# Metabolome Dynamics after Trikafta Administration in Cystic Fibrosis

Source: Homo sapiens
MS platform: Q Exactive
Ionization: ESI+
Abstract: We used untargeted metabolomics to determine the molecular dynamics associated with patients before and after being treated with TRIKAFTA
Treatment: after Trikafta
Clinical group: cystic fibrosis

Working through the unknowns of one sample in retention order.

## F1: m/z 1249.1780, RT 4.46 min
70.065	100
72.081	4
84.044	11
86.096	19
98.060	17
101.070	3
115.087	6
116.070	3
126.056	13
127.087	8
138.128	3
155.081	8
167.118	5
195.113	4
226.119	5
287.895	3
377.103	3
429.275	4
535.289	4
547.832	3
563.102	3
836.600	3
Small ions: 167.118 C9H15N2O+, 155.081 C7H11N2O2+, 127.087 C6H11N2O+, 126.056 C6H8NO2+, 115.087 C5H11N2O+, 98.060 C5H8NO+, 86.096 C5H12N+, 84.044 C4H6NO+, 70.065 C4H8N+. Commonly read as 86.096 (leucine or isoleucine immonium), 70.065 (proline immonium), though other structures fit.

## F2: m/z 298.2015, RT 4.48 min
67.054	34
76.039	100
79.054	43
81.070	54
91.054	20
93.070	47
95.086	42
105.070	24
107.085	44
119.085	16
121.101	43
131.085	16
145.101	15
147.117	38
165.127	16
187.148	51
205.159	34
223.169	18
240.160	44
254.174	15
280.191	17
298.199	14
Tentatively the lipid FA 14:2;O amide of glycine (C16H27NO4, [M+H]+). Confidence 0.53.
Assigned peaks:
- 298.199 C16H28NO4+ precursor
- 280.191 C16H26NO3+ (loss of H2O)
- 254.174 C14H24NO3+ (loss of C2H4O)
- 240.160 C13H22NO3+ (loss of C3H6O)
- 223.169 C14H23O2+ (loss of C2H5NO2)
- 205.159 C14H21O+ (loss of C2H7NO3)
- 187.148 C14H19+
- 165.127 C11H17O+
- 147.117 C11H15+
- 145.101 C11H13+
- 131.085 C10H11+
- 121.101 C9H13+
- 119.085 C9H11+
- 107.085 C8H11+
- 105.070 C8H9+
- 95.086 C7H11+
- 93.070 C7H9+
- 91.054 C7H7+
- 81.070 C6H9+
- 79.054 C6H7+
- 76.039 C2H6NO2+
- 67.054 C5H7+

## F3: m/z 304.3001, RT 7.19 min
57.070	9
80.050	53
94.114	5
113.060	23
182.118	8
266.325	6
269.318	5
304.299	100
The ion is C21H38N+. Likely class: Pyridines and derivatives. A better scan would help confirm this. Confidence 0.98.
Assigned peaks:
- 304.299 C21H38N+ precursor
- 80.050 C5H6N+
- 57.070 C4H9+

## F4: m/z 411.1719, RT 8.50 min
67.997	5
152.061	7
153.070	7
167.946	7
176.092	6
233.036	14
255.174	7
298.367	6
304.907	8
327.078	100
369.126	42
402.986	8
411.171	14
Likely Bis(2-isopropylphenyl) phenyl phosphate, CC(C)c1ccccc1OP(=O)(Oc1ccccc1)Oc1ccccc1C(C)C or a close isomer (C24H27O4P, [M+H]+). Confidence 0.88.
Assigned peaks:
- 411.171 C24H28O4P+ precursor
- 369.126 C21H22O4P+ (loss of C3H6)
- 327.078 C18H16O4P+ (loss of C6H12)
- 255.174 C18H23O+
- 233.036 C12H10O3P+
- 153.070 C12H9+
Ranked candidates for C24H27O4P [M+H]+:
- Bis(2-isopropylphenyl) phenyl phosphate, CC(C)c1ccccc1OP(=O)(Oc1ccccc1)Oc1ccccc1C(C)C (0.36)
- none of these (0.64)

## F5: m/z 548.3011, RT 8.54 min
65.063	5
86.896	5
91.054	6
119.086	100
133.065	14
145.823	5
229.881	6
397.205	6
Formula candidates: C33H42NO6+ (score 0.67, explains 67%). Assuming C33H42NO6+: main product ions: 133.065 C9H9O+, 119.086 C9H11+, 91.054 C7H7+.
